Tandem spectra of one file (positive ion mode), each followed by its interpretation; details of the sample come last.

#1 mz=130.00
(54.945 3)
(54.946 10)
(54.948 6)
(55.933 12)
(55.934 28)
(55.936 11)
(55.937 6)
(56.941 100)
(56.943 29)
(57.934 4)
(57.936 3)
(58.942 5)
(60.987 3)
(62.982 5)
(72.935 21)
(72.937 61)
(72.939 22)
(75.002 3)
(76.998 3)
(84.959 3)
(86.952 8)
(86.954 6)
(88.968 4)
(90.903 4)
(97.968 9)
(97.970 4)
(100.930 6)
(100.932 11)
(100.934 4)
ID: Likely inorganic or metal-containing ion. A better scan would help confirm this. RT 23.3 min.

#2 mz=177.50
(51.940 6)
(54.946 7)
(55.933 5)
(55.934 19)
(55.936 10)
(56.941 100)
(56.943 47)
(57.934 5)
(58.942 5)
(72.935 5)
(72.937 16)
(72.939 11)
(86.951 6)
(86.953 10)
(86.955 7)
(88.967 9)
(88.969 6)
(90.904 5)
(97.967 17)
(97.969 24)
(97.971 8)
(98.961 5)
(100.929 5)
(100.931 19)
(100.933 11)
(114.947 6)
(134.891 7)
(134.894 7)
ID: Likely inorganic or metal-containing ion. A better scan would help confirm this. RT 23.3 min.

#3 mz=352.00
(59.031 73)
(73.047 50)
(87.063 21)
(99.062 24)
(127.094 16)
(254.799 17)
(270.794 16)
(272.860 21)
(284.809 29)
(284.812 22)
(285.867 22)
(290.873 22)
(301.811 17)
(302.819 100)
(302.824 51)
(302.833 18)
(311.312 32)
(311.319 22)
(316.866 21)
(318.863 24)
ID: Likely inorganic or metal-containing ion. A better scan would help confirm this. RT 23.3 min.

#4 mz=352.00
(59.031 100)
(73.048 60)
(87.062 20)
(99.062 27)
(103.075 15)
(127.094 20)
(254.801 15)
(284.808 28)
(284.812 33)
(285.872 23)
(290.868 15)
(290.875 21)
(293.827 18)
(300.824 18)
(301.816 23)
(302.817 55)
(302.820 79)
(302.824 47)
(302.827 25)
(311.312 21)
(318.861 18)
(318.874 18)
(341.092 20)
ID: Likely inorganic or metal-containing ion. A better scan would help confirm this. RT 23.4 min.

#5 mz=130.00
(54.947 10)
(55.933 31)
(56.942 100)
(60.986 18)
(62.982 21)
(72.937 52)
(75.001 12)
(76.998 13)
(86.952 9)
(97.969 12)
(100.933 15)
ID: Likely inorganic or metal-containing ion. A better scan would help confirm this. RT 23.4 min.

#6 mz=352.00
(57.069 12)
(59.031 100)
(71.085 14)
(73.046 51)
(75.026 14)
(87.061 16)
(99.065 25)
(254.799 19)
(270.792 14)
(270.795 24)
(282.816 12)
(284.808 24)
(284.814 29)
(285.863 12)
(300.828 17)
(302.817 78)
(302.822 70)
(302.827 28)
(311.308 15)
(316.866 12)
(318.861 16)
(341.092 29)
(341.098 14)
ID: Likely inorganic or metal-containing ion. A better scan would help confirm this. RT 23.5 min.

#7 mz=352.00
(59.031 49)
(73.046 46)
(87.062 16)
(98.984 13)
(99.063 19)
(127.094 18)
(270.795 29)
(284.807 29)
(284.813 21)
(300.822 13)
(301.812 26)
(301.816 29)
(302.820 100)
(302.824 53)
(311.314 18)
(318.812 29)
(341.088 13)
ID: Likely inorganic or metal-containing ion. A better scan would help confirm this. RT 23.5 min.

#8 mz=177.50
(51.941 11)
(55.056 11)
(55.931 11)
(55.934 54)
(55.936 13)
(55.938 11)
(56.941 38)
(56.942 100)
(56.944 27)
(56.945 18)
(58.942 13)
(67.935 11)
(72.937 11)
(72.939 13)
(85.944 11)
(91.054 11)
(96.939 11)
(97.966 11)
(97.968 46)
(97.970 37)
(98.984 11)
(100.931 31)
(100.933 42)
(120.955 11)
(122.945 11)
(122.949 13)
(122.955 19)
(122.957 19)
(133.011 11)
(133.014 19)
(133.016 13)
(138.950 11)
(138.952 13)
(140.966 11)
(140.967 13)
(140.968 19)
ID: Likely inorganic or metal-containing ion. A better scan would help confirm this. RT 23.8 min.

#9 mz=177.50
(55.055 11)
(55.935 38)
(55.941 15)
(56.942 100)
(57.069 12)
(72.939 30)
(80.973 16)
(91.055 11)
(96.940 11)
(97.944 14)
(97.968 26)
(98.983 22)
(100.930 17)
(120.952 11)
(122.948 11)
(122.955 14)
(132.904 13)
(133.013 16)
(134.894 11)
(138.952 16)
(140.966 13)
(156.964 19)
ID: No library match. Formula: undetermined. RT 23.9 min.

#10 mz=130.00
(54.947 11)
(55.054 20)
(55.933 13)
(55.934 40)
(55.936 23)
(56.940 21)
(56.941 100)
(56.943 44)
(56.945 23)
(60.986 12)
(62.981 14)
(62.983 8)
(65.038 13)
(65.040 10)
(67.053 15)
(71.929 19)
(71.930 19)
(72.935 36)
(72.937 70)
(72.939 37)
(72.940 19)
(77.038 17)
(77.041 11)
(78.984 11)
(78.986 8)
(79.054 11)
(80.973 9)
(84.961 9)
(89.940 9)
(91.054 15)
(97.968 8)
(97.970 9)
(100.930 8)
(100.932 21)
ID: Likely inorganic or metal-containing ion. A better scan would help confirm this. RT 23.9 min.

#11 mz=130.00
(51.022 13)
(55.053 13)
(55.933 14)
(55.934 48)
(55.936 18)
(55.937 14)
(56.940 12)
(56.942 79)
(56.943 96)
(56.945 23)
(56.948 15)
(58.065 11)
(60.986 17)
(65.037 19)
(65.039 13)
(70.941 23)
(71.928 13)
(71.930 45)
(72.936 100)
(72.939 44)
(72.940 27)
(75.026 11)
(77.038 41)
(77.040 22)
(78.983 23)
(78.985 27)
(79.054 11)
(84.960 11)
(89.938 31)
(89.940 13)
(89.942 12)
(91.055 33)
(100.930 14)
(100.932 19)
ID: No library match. Formula: undetermined. RT 24.5 min.

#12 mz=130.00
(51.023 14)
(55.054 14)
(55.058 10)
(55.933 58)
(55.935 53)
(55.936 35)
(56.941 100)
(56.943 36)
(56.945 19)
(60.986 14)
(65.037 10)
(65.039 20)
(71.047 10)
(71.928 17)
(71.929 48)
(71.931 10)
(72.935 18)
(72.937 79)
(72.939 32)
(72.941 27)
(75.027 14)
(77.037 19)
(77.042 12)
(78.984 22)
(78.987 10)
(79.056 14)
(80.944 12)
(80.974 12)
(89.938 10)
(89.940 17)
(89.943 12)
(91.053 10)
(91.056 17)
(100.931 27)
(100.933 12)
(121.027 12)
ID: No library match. Formula: undetermined. RT 24.6 min.

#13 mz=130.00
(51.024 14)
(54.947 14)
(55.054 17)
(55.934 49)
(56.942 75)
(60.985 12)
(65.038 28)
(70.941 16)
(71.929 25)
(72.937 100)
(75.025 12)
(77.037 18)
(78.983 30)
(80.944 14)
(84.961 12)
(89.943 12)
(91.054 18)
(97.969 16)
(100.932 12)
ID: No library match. Formula: undetermined. RT 24.7 min.

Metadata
Study organism: Water
Method: in-house method, reversed-phase LC-HRMS
Material: river water passive sampler extract
Keywords: Network
